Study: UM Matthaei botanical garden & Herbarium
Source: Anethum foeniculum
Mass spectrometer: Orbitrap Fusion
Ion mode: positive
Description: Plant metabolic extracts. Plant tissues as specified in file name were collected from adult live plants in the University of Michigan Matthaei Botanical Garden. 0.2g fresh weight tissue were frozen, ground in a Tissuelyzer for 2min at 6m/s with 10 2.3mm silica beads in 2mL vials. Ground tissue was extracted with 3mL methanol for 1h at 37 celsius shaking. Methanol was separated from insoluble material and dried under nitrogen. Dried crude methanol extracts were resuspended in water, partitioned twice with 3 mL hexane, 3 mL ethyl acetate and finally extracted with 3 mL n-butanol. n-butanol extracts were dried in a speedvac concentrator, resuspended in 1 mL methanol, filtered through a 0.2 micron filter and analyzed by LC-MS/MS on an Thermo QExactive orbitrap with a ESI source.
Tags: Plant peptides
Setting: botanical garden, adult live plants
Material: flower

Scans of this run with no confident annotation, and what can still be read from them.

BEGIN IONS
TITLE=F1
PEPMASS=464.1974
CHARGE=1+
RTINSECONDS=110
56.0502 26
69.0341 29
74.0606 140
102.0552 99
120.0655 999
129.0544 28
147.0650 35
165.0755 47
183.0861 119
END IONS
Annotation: Ranked ion formulas (unconfirmed): C16H34NO14+ (100% of fragment height). Assuming C16H34NO14+: peaks explained: 183.0861 C6H15O6+, 165.0755 C6H13O5+. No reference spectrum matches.

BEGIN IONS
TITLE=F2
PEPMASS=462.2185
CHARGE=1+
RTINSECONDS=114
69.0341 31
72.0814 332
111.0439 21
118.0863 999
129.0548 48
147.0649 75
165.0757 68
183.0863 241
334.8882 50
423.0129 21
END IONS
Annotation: Ranked ion formulas (unconfirmed): C17H36NO13+ (84% of fragment height). Assuming C17H36NO13+: fragment formulas: 183.0863 C6H15O6+, 165.0757 C6H13O5+, 147.0649 C6H11O4+, 129.0548 C6H9O3+. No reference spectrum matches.

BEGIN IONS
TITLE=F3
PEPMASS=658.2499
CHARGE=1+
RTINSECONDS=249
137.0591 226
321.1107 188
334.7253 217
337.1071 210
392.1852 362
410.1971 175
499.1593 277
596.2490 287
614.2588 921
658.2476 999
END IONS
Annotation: Mass differences fit CO2 to 614.2588. Ranked ion formulas (unconfirmed): C33H40NO13+ (71% of fragment height). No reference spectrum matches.
